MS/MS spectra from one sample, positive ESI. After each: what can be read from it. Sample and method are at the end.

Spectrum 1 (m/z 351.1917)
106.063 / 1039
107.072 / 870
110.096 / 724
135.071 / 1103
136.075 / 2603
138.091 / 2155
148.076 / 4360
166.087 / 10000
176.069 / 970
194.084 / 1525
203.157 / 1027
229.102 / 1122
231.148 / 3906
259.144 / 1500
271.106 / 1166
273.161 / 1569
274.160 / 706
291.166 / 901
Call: No annotation. Eluted at 297 s.

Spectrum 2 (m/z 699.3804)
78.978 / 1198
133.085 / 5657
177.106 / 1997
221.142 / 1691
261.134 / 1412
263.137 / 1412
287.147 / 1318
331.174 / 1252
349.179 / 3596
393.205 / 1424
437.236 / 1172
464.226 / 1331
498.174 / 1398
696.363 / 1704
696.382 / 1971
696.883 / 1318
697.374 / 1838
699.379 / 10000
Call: Unknown. Eluted at 298 s.

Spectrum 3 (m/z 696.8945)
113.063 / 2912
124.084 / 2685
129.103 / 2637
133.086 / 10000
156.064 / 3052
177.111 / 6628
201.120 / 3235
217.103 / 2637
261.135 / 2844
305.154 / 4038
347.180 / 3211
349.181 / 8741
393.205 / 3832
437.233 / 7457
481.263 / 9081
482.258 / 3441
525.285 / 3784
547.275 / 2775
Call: Low-mass fragments fit 129.103 C6H13N2O+. Eluted at 302 s.

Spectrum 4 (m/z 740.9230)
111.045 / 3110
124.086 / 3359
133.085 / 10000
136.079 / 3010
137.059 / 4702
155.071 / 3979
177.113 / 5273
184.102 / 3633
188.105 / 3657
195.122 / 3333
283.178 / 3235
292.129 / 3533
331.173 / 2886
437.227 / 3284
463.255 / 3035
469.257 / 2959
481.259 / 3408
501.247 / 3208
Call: Low-mass fragments fit 155.071 C8H11O3+. Eluted at 310 s.

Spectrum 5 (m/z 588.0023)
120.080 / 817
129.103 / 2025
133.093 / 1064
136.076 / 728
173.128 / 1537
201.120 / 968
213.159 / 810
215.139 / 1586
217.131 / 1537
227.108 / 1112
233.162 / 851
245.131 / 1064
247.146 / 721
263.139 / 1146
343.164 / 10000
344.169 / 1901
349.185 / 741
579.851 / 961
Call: Low-mass fragments fit 136.076 C8H10NO+, 129.103 C6H13N2O+. Eluted at 321 s.

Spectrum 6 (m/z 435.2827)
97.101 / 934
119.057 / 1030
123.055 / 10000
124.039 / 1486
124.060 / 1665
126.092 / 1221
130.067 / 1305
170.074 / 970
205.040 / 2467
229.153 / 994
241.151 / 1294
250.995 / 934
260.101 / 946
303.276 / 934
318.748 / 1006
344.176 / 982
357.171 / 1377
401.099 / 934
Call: Low-mass fragments fit 126.092 C7H12NO+, 97.101 C7H13+. Eluted at 322 s.

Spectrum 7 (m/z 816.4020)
211.104 / 2849
229.159 / 2703 "C16H21O+"
242.152 / 3318
254.116 / 2507 "C12H12N7+"
260.158 / 4153
274.119 / 4055 "C14H16N3O3+"
283.138 / 2605
284.138 / 10000 "C12H14N9+"
285.141 / 2236
315.146 / 2310
316.142 / 2605 "C15H18N5O3+"
412.196 / 9385
413.198 / 2800
456.219 / 3293
506.227 / 2949
518.162 / 2654 "C21H24N7O9+"
543.286 / 5698
544.290 / 3096
Call: C41H54N9O9+; most likely C41H53N9O9 as [M+H]+. No structure assigned. Likely class: Polypeptides. A better scan would help confirm this. Eluted at 341 s.

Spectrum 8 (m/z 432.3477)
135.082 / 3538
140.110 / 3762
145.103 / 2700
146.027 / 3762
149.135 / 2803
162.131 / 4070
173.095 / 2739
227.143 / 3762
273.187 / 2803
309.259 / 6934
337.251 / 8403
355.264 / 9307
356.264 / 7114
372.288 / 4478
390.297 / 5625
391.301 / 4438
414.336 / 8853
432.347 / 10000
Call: Ion formula probably C27H46NO3+. Eluted at 362 s.

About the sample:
Source: Homo sapiens
Instrument: maXis
Study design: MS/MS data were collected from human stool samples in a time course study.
Material: stool
Method: maXis instrument, MS/MS
Dataset: Human Stool Study from Human Stool
MassIVE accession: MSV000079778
